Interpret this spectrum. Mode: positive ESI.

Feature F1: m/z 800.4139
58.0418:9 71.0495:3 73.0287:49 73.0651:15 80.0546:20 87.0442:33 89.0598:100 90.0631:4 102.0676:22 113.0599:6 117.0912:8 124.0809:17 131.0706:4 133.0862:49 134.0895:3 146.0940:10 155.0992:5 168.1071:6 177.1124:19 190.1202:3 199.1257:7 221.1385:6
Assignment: Low-mass fragments fit 133.0862 C6H13O3+, 89.0598 C4H9O2+, 87.0442 C4H7O2+, 73.0651 C4H9O+, 73.0287 C3H5O2+. No formula scored well. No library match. Elutes at 4.1 min.

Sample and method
Organism: Homo sapiens
Acquired on: Q Exactive
Study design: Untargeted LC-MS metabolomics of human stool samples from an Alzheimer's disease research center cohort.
Material: stool
Project: U19 Stanford ADRC Samples
